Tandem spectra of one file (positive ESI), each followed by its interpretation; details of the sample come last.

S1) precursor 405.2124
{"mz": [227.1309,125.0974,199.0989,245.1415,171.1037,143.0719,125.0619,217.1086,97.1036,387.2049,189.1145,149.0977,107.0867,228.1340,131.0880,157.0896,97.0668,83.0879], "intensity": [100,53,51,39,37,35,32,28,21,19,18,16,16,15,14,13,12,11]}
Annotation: Tentative composition C19H33O9+. Retention time: 4.5 min.
Annotated peaks: 387.2049 C19H31O8+ (loss of H2O); 245.1415 C12H21O5+; 227.1309 C12H19O4+; 217.1086 C10H17O5+; 199.0989 C10H15O4+; 189.1145 C9H17O4+; 171.1037 C9H15O3+; 149.0977 C10H13O+; 143.0719 C7H11O3+; 131.0880 C10H11+; 125.0974 C8H13O+; 125.0619 C7H9O2+; 107.0867 C8H11+; 97.1036 C7H13+; 97.0668 C6H9O+

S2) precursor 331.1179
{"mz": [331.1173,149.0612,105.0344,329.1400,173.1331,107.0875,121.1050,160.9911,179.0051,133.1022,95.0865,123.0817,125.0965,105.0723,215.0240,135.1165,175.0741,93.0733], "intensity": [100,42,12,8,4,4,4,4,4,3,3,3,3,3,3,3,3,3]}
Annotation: Ion C18H19O6+, likely [M+H]+ of C18H18O6; structure open. A better scan would help confirm this. Confidence 0.81. Retention time: 4.8 min.
Possible structures for C18H18O6 [M+H]+ (probability): 0.08 O=C(OCCOOCCOC(=O)c1ccccc1)c1ccccc1 (in silico); 0.03 O=C(OCCOCCOC(=O)c1ccccc1O)c1ccccc1 (in silico); 0.89 other
Annotated peaks: 331.1173 C18H19O6+ (precursor); 149.0612 C9H9O2+; 135.1165 C10H15+; 133.1022 C10H13+; 125.0965 C8H13O+; 123.0817 C8H11O+; 107.0875 C8H11+; 105.0344 C7H5O+; 95.0865 C7H11+

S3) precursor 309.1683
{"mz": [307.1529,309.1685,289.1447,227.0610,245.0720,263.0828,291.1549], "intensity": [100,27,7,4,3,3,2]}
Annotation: Tentative composition C15H26NaO5+. A better scan would help confirm this. Retention time: 3.7 min.

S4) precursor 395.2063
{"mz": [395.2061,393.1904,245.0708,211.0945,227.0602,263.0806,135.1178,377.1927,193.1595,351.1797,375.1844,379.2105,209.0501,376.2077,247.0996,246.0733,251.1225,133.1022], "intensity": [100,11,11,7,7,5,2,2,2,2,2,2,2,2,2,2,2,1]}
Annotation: Tentative composition C19H32NaO7+. Another ion of the same compound would help confirm this. Retention time: 3.7 min.

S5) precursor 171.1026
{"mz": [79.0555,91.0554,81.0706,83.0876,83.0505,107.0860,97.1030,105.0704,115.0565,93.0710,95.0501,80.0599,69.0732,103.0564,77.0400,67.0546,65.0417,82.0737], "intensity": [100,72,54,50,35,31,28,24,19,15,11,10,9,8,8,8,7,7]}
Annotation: Ion C9H15O3+, likely [M+H]+ of C9H14O3; structure open. Confidence 0.82. Retention time: 3.6 min.
Annotated peaks: 107.0860 C8H11+ (loss of CH2O2 + H2O); 105.0704 C8H9+ (loss of CH6O3); 103.0564 C8H7+ (loss of CH8O3); 97.1030 C7H13+ (loss of C2H2O3); 95.0501 C6H7O+ (loss of C3H8O2); 93.0710 C7H9+ (loss of C2H6O3); 91.0554 C7H7+ (loss of C2H8O3); 83.0876 C6H11+ (loss of C3H4O3); 83.0505 C5H7O+ (loss of C4H8O2); 81.0706 C6H9+ (loss of C3H6O3); 79.0555 C6H7+ (loss of C3H8O3); 77.0400 C6H5+ (loss of C3H10O3); 67.0546 C5H7+

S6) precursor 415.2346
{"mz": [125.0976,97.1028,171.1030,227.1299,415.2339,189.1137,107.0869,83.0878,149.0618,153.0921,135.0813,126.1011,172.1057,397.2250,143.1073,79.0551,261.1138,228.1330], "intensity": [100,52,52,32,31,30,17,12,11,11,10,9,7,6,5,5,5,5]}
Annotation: Tentative composition C21H35O8+. Confidence 0.67. Retention time: 4.9 min.
Annotated peaks: 415.2339 C21H35O8+ (precursor); 397.2250 C21H33O7+ (loss of H2O); 227.1299 C12H19O4+; 189.1137 C9H17O4+; 171.1030 C9H15O3+; 153.0921 C9H13O2+; 149.0618 C9H9O2+; 143.1073 C8H15O2+; 135.0813 C9H11O+; 125.0976 C8H13O+; 107.0869 C8H11+; 97.1028 C7H13+; 83.0878 C6H11+; 79.0551 C6H7+

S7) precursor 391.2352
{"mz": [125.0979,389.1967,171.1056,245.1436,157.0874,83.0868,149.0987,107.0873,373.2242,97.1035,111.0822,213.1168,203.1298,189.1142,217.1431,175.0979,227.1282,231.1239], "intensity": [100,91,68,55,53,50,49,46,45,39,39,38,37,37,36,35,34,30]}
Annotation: Tentative composition C19H35O8+. Retention time: 4.5 min.
Annotated peaks: 373.2242 C19H33O7+ (loss of H2O); 231.1239 C11H19O5+; 227.1282 C12H19O4+; 217.1431 C11H21O4+; 203.1298 C10H19O4+; 189.1142 C9H17O4+; 175.0979 C8H15O4+; 157.0874 C8H13O3+; 149.0987 C10H13O+; 125.0979 C8H13O+; 111.0822 C7H11O+; 107.0873 C8H11+; 97.1035 C7H13+; 83.0868 C6H11+

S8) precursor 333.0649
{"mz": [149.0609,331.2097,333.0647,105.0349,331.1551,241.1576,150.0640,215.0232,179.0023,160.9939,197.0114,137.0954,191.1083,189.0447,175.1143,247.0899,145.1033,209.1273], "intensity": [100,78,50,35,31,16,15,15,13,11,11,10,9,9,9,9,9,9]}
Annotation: Tentatively Sulfadimethoxine, COc1cc(NS(=O)(=O)c2ccc(N)cc2)nc(OC)n1 (C12H14N4O4S, [M+Na]+). Class: Benzene and substituted derivatives. Another ion of the same compound would help confirm this. Confidence 0.64. Retention time: 4.0 min.
Annotated peaks: 333.0647 C12H14N4NaO4S+ (precursor); 197.0114 C4H6N4NaO2S+; 149.0609 C9H9O2+; 105.0349 C7H5O+

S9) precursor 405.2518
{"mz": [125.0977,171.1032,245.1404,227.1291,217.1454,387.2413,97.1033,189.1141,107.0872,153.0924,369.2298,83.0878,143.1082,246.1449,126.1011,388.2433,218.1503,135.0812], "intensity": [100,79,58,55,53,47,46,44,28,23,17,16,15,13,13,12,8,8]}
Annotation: Tentative composition C20H37O8+. Retention time: 4.7 min.
Annotated peaks: 387.2413 C20H35O7+ (loss of H2O); 369.2298 C20H33O6+ (loss of 2 H2O); 245.1404 C12H21O5+; 227.1291 C12H19O4+; 217.1454 C11H21O4+; 189.1141 C9H17O4+; 171.1032 C9H15O3+; 153.0924 C9H13O2+; 143.1082 C8H15O2+; 135.0812 C9H11O+; 125.0977 C8H13O+; 107.0872 C8H11+; 97.1033 C7H13+; 83.0878 C6H11+

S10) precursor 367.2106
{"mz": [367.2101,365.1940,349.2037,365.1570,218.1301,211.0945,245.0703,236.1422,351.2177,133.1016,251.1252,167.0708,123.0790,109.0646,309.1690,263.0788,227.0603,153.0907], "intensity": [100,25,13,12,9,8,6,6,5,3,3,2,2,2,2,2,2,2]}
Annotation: Tentative composition C18H32NaO6+. Retention time: 3.6 min.

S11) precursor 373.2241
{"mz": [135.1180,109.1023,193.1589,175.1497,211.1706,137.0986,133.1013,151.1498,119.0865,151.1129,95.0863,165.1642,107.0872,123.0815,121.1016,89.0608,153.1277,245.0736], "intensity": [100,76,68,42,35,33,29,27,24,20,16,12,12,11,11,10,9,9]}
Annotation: Ion C19H33O7+, likely [M+H]+ of C19H32O7; structure open. A better scan would help confirm this. Confidence 0.76. Retention time: 3.7 min.
Annotated peaks: 211.1706 C13H23O2+; 193.1589 C13H21O+; 175.1497 C13H19+; 165.1642 C12H21+; 153.1277 C10H17O+; 151.1498 C11H19+; 151.1129 C10H15O+; 137.0986 C9H13O+; 135.1180 C10H15+; 133.1013 C10H13+; 123.0815 C8H11O+; 121.1016 C9H13+; 119.0865 C9H11+; 109.1023 C8H13+; 107.0872 C8H11+; 95.0863 C7H11+; 89.0608 C4H9O2+

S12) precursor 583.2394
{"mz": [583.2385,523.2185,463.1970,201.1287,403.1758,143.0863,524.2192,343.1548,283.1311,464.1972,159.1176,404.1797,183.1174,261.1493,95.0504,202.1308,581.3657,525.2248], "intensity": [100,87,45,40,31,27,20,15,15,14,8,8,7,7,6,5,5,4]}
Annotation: Ion C26H40NaO13+, likely [M+Na]+ of C26H40O13; structure open. A better scan would help confirm this. Confidence 0.70. Retention time: 5.1 min.
Annotated peaks: 583.2385 C26H40NaO13+ (precursor); 523.2185 C24H36NaO11+ (loss of C2H4O2); 403.1758 C20H28NaO7+; 343.1548 C18H24NaO5+; 201.1287 C14H17O+; 159.1176 C12H15+; 143.0863 C11H11+; 95.0504 C6H7O+

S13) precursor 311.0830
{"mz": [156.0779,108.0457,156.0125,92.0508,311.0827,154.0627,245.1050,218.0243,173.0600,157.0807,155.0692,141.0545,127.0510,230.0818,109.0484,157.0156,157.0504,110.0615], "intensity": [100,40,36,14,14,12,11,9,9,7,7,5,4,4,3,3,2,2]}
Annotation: Tentatively Sulfadimethoxine, COc1cc(NS(=O)(=O)c2ccc(N)cc2)nc(OC)n1 (C12H14N4O4S, [M+H]+). A better scan would help confirm this. Confidence 0.56. Retention time: 4.0 min.
Possible structures for C12H14N4O4S [M+H]+ (probability): 0.56 Sulfadimethoxine, COc1cc(NS(=O)(=O)c2ccc(N)cc2)nc(OC)n1; 0.06 sulphamoprine, COc1cc(OC)nc(NS(=O)(=O)c2ccc(N)cc2)n1; 0.03 Sulfadoxine, COc1ncnc(NS(=O)(=O)c2ccc(N)cc2)c1OC; 0.35 other
Annotated peaks: 311.0827 C12H15N4O4S+ (precursor); 245.1050 C12H13N4O2+ (loss of H2O2S); 218.0243 C6H8N3O4S+ (loss of C6H7N); 156.0779 C6H10N3O2+; 156.0125 C6H6NO2S+; 154.0627 C6H8N3O2+; 141.0545 C7H9O3+; 108.0457 C6H6NO+; 92.0508 C6H6N+

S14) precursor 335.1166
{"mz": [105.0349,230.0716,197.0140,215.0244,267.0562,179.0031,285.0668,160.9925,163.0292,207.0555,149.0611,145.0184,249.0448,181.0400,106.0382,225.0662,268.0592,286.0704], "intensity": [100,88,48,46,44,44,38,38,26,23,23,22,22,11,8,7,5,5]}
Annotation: Reads as metal adduct ion. Confidence 0.66. Retention time: 3.8 min.

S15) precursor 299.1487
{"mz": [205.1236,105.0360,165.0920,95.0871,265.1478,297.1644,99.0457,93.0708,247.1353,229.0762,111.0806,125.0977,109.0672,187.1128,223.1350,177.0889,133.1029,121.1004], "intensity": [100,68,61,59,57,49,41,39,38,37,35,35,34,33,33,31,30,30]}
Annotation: Ion C15H23O6+, likely [M+H]+ of C15H22O6; structure open. Confidence 0.70. Retention time: 3.9 min.
Possible structures for C15H22O6 [M+H]+ (probability): 0.45 Pseudo-anisatin, CC1CC(O)C2(O)C13CC(=O)OCC2(C)C(C)(O)C(=O)C3; 0.55 other
Annotated peaks: 223.1350 C13H19O3+ (loss of C2H4O3); 205.1236 C13H17O2+ (loss of C2H6O4); 187.1128 C13H15O+; 165.0920 C10H13O2+; 133.1029 C10H13+; 125.0977 C8H13O+; 121.1004 C9H13+; 111.0806 C7H11O+; 109.0672 C7H9O+; 99.0457 C5H7O2+; 95.0871 C7H11+; 93.0708 C7H9+

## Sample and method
MS platform: maXis
Study design: Test of swab sampling for the International Space Station project. Swabs were loaded at different dose levels and compared with transfer controls, plate blanks and pooled QC samples.
Material: swab
Title: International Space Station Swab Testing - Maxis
Tags: International Space Station, ISS, Swabs, Test
